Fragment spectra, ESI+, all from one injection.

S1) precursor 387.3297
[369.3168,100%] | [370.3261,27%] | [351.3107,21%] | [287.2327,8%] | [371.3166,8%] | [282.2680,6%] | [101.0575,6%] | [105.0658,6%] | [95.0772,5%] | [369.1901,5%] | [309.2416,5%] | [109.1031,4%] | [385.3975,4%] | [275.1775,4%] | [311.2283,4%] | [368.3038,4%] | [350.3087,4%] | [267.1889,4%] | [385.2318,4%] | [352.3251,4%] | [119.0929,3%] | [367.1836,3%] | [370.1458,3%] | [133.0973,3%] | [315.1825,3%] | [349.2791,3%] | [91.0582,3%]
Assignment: Ion formula probably C26H43O2+. Estimated probability 0.80. Observed at 1208 s.
Peaks: 369.3168 C26H41O+ (loss of H2O); 370.3261 C26H42O+•
Possible structures for C26H42O2 [M+H]+ (probability): CC(=O)CCCC(C)C1CCC2C3CC=C4CC(O)CCC4(C)C3CCC12C 0.07; CC(C)CCCC(C)C1CCC2C(=CC=C3CC(O)CCC3=O)CCCC21C 0.04; CC(C)CCCC(C)C1CCC2CCC(=CC=C3CC(O)CCC3=O)CC21C 0.04; none of these 0.85

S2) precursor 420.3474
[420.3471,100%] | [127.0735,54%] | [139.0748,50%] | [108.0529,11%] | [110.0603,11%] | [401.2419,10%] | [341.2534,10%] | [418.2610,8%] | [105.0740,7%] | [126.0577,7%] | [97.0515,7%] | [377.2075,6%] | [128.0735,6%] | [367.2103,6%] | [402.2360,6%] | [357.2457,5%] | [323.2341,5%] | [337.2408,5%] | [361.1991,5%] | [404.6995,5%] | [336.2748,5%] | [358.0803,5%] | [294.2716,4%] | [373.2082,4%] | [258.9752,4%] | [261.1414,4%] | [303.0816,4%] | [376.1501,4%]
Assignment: Formula candidates: C21H46N3O5+ (42% of fragment height). Observed at 1217 s.

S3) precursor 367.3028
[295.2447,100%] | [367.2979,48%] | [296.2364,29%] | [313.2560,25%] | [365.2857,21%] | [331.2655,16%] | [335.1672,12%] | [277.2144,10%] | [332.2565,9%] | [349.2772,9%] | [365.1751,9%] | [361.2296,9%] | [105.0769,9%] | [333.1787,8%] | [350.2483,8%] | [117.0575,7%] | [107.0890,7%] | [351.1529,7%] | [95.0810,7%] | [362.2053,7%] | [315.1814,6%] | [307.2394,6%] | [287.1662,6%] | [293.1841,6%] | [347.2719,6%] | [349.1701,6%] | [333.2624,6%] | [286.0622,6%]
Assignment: Ion formula probably C26H39O+. Observed at 1254 s.

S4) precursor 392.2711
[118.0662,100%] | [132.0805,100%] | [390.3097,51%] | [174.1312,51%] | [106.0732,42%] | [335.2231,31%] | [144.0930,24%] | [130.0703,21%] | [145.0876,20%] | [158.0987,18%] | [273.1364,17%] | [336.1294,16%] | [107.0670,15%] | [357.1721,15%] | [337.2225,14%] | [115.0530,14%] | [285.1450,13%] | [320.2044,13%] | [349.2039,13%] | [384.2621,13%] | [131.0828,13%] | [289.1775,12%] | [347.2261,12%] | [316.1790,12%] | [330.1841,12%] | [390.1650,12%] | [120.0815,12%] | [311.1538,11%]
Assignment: Fragments with one fitting formula: 132.0805 C9H10N+, 120.0815 C8H10N+, 118.0662 C8H8N+. Observed at 1245 s.

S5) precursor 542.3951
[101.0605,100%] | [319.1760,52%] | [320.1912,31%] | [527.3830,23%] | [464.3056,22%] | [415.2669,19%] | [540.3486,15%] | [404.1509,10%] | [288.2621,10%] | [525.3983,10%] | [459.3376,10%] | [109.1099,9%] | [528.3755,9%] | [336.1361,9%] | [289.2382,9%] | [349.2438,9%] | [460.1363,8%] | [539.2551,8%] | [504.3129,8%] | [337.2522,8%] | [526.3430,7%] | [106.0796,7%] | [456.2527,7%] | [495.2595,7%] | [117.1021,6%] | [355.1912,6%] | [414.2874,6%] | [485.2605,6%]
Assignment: Fragments with one fitting formula: 117.1021 C5H13N2O+, 101.0605 C5H9O2+. Observed at 1188 s.

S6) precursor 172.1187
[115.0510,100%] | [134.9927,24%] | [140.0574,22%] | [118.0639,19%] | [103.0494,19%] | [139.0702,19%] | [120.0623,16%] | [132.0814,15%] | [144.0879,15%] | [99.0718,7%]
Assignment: Fragments with one fitting formula: 103.0494 C3H7N2O2+. Observed at 1255 s.

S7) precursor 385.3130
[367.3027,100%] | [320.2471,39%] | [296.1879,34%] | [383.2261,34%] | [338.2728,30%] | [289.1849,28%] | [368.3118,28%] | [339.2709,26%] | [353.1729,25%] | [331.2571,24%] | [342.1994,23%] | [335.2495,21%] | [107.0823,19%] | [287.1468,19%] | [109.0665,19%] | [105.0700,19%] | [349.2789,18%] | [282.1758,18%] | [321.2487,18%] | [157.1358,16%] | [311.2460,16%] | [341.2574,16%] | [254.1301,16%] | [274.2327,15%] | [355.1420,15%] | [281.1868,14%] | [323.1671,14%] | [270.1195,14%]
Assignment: Ion formula probably C26H41O2+. Some main peaks are unassigned, so the spectrum may be mixed. Observed at 1245 s.

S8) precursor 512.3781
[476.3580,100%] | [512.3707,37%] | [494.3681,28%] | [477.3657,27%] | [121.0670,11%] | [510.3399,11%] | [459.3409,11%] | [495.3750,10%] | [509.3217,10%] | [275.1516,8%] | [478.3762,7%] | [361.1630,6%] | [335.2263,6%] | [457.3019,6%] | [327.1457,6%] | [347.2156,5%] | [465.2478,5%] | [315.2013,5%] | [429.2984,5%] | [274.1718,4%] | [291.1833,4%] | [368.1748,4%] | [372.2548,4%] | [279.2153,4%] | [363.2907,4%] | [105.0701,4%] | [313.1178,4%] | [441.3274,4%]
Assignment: Formula candidates: C29H54NO4S+ (56% of fragment height). Observed at 1206 s.

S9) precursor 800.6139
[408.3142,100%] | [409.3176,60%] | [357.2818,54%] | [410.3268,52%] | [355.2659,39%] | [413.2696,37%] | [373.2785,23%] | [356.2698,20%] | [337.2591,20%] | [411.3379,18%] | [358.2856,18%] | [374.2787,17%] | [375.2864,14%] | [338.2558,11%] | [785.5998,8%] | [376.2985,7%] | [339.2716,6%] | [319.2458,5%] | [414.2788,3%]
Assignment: Ion formula probably C48H82NO8+. Estimated probability 0.62. Observed at 1233 s.
Peaks: 337.2591 C17H37O6+; 338.2558 C16H36NO6+; 355.2659 C24H35O2+; 356.2698 C24H36O2+•; 357.2818 C24H37O2+; 373.2785 C27H35N+•; 376.2985 C27H38N+; 408.3142 C24H42NO4+; 409.3176 C21H45O7+; 410.3268 C24H44NO4+; 413.2696 C26H37O4+

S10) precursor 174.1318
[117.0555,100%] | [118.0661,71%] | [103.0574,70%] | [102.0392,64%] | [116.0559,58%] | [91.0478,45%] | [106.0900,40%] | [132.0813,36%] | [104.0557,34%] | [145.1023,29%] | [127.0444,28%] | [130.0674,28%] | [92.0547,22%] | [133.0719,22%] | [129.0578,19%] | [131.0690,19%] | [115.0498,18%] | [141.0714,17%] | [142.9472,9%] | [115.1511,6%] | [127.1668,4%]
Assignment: Unassigned. Observed at 1216 s.

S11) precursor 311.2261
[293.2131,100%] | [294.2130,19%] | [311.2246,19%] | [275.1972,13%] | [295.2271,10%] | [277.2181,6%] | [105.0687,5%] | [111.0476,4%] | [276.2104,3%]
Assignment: Ion formula probably C18H31O4+. The call may need more than this one scan. Estimated probability 0.56. Observed at 1255 s.
Peaks: 293.2131 C18H29O3+ (loss of H2O); 311.2246 precursor

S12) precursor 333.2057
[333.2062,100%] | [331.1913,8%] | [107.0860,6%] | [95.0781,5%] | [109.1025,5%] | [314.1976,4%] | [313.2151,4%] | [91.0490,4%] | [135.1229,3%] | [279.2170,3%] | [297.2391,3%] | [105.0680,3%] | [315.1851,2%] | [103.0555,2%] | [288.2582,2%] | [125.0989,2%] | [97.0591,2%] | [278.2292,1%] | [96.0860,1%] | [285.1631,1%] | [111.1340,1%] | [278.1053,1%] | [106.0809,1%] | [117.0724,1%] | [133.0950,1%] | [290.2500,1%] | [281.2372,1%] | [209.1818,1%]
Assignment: Fragments with one fitting formula: 109.1025 C8H13+, 107.0860 C8H11+, 103.0555 C8H7+. Observed at 1202 s.

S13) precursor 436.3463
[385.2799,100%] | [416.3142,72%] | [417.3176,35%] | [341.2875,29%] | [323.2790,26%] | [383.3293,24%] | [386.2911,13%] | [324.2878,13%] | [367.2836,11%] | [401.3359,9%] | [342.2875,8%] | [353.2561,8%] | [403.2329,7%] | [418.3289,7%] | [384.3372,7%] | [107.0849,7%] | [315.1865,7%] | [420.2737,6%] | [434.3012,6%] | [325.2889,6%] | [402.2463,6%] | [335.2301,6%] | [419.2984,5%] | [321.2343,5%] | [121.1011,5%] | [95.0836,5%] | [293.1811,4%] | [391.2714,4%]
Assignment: Ion formula probably C26H46NO4+. Some main peaks are unassigned, so the spectrum may be mixed. Observed at 1239 s.

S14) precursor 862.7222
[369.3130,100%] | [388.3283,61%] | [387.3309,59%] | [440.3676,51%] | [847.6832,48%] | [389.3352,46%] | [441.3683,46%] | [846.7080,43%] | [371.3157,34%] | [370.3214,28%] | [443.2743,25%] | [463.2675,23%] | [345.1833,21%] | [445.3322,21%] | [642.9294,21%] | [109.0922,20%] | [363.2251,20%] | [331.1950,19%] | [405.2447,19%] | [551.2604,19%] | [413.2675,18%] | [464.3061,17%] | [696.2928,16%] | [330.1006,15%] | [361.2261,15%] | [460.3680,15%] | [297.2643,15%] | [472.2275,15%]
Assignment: Ion formula probably C52H96NO8+. Another ion of the same compound would help confirm this. Observed at 1209 s.

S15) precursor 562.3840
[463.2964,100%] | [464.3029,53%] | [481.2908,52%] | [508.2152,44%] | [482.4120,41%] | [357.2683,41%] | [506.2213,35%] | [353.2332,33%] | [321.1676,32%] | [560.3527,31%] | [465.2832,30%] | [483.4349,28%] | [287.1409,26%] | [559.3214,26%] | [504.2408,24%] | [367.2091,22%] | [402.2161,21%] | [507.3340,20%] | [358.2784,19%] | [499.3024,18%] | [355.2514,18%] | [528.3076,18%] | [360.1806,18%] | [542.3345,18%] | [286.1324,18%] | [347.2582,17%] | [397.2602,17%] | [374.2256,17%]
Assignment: Losses from the precursor: HPO3 to 482.4120. Observed at 1218 s.

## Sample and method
Acquired on: micrOTOF-Q II
Preparation in this study: Cultivation in A1 liquid medium, ethyl acetate extraction, LC-MS on micrOTOF-Q II.
This injection: material: culture extract; run type: medium control; medium: A1 liquid medium; extract: ethyl acetate
Data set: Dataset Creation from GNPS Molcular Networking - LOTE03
